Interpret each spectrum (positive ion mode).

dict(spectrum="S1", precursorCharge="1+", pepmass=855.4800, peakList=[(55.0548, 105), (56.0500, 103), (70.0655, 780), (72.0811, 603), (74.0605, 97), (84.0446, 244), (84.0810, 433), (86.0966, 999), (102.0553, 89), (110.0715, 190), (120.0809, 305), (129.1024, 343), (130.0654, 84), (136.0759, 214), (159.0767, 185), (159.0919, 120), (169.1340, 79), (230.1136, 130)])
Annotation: By mass alone: 169.1340 C9H17N2O+, 159.0919 C10H11N2+, 159.0767 C6H11N2O3+, 136.0759 C8H10NO+, 130.0654 C9H8N+, 120.0809 C8H10N+, 110.0715 C5H8N3+, 102.0553 C4H8NO2+, 86.0966 C5H12N+, 84.0810 C5H10N+, 84.0446 C4H6NO+, 74.0605 C3H8NO+, 72.0811 C4H10N+, 70.0655 C4H8N+, 56.0500 C3H6N+, 55.0548 C4H7+. Formula: undetermined. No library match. Elutes at 4.6 min.

dict(spectrum="S2", precursorCharge="1+", pepmass=313.2734, peakList=[(55.0547, 55, "C4H7+"), (57.0704, 303, "C4H9+"), (69.0702, 104, "C5H9+"), (71.0859, 170, "C5H11+"), (81.0701, 33), (83.0856, 94, "C6H11+"), (85.1014, 97, "C6H13+"), (95.0857, 50, "C7H11+"), (97.1012, 63, "C7H13+"), (103.0752, 133, "C5H11O2+"), (117.0909, 86, "C6H13O2+ (loss of C13H24O)"), (271.2633, 999, "C17H35O2+ (loss of C2H2O)"), (272.2668, 287), (313.2740, 97, "C19H37O3+ (precursor)")])
Annotation: Tentatively the lipid MG 16:0 (C19H38O4, [M+H-H2O]+). (p = 0.70). Elutes at 9.2 min.

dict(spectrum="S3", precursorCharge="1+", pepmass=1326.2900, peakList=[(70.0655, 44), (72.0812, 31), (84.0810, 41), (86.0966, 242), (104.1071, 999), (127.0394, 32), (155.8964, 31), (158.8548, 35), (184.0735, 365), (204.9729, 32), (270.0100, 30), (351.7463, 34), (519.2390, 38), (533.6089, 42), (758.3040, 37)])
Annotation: By mass alone: 104.1071 C5H14NO+, 86.0966 C5H12N+. Formula: undetermined. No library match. Elutes at 6.0 min.

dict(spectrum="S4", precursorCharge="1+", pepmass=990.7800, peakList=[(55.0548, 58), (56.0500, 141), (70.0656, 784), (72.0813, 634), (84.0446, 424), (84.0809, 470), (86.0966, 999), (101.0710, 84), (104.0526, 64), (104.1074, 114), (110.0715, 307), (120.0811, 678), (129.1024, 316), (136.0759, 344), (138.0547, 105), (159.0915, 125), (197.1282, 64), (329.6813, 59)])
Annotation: By mass alone: 159.0915 C10H11N2+, 136.0759 C8H10NO+, 120.0811 C8H10N+, 110.0715 C5H8N3+, 104.1074 C5H14NO+, 101.0710 C4H9N2O+, 86.0966 C5H12N+, 84.0809 C5H10N+, 84.0446 C4H6NO+, 72.0813 C4H10N+, 70.0656 C4H8N+, 56.0500 C3H6N+, 55.0548 C4H7+. Formula: undetermined. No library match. Elutes at 5.7 min.

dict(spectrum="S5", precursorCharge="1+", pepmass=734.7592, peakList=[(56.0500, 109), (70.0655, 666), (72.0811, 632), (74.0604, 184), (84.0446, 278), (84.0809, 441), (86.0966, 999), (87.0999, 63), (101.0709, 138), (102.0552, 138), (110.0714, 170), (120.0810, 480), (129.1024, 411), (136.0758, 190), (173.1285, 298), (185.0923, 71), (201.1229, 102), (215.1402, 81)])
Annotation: By mass alone: 173.1285 C8H17N2O2+, 136.0758 C8H10NO+, 120.0810 C8H10N+, 110.0714 C5H8N3+, 102.0552 C4H8NO2+, 101.0709 C4H9N2O+, 86.0966 C5H12N+, 84.0809 C5H10N+, 84.0446 C4H6NO+, 74.0604 C3H8NO+, 72.0811 C4H10N+, 70.0655 C4H8N+, 56.0500 C3H6N+. Formula: undetermined. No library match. Elutes at 4.0 min.

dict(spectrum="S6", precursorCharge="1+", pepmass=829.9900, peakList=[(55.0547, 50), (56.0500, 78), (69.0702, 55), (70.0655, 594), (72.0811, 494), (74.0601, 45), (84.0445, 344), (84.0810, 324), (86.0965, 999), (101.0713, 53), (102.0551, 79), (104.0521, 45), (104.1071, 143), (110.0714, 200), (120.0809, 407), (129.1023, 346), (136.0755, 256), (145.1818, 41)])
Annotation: By mass alone: 120.0809 C8H10N+, 110.0714 C5H8N3+, 104.1071 C5H14NO+, 102.0551 C4H8NO2+, 101.0713 C4H9N2O+, 86.0965 C5H12N+, 84.0810 C5H10N+, 84.0445 C4H6NO+, 72.0811 C4H10N+, 70.0655 C4H8N+, 69.0702 C5H9+, 56.0500 C3H6N+, 55.0547 C4H7+. Formula: undetermined. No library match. Elutes at 5.8 min.

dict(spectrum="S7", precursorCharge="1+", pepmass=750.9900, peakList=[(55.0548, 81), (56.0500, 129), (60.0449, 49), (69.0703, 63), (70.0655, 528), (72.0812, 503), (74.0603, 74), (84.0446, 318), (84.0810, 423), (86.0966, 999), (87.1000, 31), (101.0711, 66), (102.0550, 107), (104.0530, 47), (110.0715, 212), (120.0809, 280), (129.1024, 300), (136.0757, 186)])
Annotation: By mass alone: 136.0757 C8H10NO+, 120.0809 C8H10N+, 110.0715 C5H8N3+, 102.0550 C4H8NO2+, 101.0711 C4H9N2O+, 86.0966 C5H12N+, 84.0810 C5H10N+, 84.0446 C4H6NO+, 74.0603 C3H8NO+, 72.0812 C4H10N+, 70.0655 C4H8N+, 69.0703 C5H9+, 56.0500 C3H6N+, 55.0548 C4H7+. Formula: undetermined. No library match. Elutes at 4.8 min.

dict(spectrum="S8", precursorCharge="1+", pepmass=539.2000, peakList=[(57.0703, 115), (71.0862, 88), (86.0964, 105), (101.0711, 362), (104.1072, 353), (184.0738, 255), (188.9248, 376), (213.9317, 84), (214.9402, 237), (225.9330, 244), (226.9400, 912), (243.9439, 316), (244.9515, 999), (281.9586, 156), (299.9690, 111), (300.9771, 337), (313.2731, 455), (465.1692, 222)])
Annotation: By mass alone: 104.1072 C5H14NO+, 101.0711 C4H9N2O+, 86.0964 C5H12N+, 71.0862 C5H11+, 57.0703 C4H9+. Formula: undetermined. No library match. Elutes at 6.6 min.

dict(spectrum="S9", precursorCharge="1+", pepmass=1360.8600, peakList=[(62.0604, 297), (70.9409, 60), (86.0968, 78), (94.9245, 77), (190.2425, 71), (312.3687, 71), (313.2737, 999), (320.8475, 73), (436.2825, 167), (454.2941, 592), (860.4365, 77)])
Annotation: By mass alone: 86.0968 C5H12N+, 62.0604 C2H8NO+. Formula: undetermined. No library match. Elutes at 6.2 min.

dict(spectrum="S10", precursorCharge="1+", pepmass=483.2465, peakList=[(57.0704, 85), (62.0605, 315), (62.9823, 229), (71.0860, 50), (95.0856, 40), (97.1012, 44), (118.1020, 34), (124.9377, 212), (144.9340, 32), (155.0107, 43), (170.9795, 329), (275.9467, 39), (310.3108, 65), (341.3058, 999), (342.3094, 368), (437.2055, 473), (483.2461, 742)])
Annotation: Losses from the precursor: C2H6O to 437.2055. By mass alone: 71.0860 C5H11+, 62.0605 C2H8NO+, 57.0704 C4H9+. Formula: undetermined. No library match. Elutes at 8.3 min.

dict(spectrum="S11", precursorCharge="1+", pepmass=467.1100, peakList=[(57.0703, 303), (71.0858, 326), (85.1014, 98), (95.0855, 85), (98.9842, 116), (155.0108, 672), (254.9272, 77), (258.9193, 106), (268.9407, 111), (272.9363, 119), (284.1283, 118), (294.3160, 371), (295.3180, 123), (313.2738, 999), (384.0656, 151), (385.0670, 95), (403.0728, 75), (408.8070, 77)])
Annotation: By mass alone: 95.0855 C7H11+, 85.1014 C6H13+, 71.0858 C5H11+, 57.0703 C4H9+. Formula: undetermined. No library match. Elutes at 7.5 min.

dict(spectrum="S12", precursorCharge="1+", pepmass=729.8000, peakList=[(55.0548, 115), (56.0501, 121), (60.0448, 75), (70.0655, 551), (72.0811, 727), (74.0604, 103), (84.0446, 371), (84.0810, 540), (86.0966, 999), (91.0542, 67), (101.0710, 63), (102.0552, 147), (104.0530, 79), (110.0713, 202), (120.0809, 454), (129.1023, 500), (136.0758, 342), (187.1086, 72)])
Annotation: By mass alone: 136.0758 C8H10NO+, 120.0809 C8H10N+, 110.0713 C5H8N3+, 102.0552 C4H8NO2+, 101.0710 C4H9N2O+, 91.0542 C7H7+, 86.0966 C5H12N+, 84.0810 C5H10N+, 84.0446 C4H6NO+, 74.0604 C3H8NO+, 72.0811 C4H10N+, 70.0655 C4H8N+, 60.0448 C2H6NO+, 56.0501 C3H6N+, 55.0548 C4H7+. Formula: undetermined. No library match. Elutes at 4.4 min.

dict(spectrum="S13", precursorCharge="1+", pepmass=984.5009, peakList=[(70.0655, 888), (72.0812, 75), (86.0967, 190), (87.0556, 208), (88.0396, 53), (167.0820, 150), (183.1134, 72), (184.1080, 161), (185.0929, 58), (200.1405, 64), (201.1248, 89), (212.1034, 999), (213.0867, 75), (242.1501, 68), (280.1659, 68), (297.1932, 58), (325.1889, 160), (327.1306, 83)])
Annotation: By mass alone: 167.0820 C8H11N2O2+, 88.0396 C3H6NO2+, 87.0556 C3H7N2O+, 86.0967 C5H12N+, 72.0812 C4H10N+, 70.0655 C4H8N+. Formula: undetermined. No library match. Elutes at 2.8 min.

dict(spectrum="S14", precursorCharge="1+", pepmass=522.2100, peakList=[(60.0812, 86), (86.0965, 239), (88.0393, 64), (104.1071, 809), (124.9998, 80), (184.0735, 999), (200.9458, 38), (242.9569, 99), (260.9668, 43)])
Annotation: By mass alone: 104.1071 C5H14NO+, 88.0393 C3H6NO2+, 86.0965 C5H12N+, 60.0812 C3H10N+. Formula candidates: C22H37NO11P+ (89% of fragment height). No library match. Elutes at 7.2 min.

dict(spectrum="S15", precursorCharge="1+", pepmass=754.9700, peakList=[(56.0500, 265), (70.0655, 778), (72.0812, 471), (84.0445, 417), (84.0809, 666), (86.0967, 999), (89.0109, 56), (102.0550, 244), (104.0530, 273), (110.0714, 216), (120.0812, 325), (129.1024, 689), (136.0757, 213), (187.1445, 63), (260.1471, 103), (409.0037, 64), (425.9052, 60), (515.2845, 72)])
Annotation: By mass alone: 136.0757 C8H10NO+, 120.0812 C8H10N+, 110.0714 C5H8N3+, 102.0550 C4H8NO2+, 86.0967 C5H12N+, 84.0809 C5H10N+, 84.0445 C4H6NO+, 72.0812 C4H10N+, 70.0655 C4H8N+, 56.0500 C3H6N+. Formula: undetermined. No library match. Elutes at 11.9 min.

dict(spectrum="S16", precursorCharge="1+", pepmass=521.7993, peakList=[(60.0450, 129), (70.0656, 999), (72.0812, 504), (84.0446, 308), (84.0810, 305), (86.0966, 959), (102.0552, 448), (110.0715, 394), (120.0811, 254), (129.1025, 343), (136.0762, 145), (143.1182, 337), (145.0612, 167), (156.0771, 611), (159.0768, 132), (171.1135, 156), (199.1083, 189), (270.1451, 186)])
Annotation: By mass alone: 159.0768 C6H11N2O3+, 156.0771 C6H10N3O2+, 145.0612 C5H9N2O3+, 143.1182 C7H15N2O+, 136.0762 C8H10NO+, 120.0811 C8H10N+, 110.0715 C5H8N3+, 102.0552 C4H8NO2+, 86.0966 C5H12N+, 84.0810 C5H10N+, 84.0446 C4H6NO+, 72.0812 C4H10N+, 70.0656 C4H8N+, 60.0450 C2H6NO+. Formula: undetermined. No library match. Elutes at 2.4 min.

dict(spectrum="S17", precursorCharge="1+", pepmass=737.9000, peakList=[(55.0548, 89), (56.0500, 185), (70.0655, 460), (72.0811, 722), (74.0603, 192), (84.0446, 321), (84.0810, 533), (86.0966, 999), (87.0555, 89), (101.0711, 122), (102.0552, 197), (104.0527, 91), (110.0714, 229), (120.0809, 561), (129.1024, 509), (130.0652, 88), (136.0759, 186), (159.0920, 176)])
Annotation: By mass alone: 159.0920 C10H11N2+, 136.0759 C8H10NO+, 130.0652 C9H8N+, 120.0809 C8H10N+, 110.0714 C5H8N3+, 102.0552 C4H8NO2+, 101.0711 C4H9N2O+, 87.0555 C3H7N2O+, 86.0966 C5H12N+, 84.0810 C5H10N+, 84.0446 C4H6NO+, 74.0603 C3H8NO+, 72.0811 C4H10N+, 70.0655 C4H8N+, 56.0500 C3H6N+, 55.0548 C4H7+. Formula: undetermined. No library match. Elutes at 4.1 min.

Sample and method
Organism: Mus musculus
Instrument: Q Exactive
Extract: methanol-water (1:1)
Method: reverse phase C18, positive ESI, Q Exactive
Project: ABX 3D Mouse Plates 1-16
Repository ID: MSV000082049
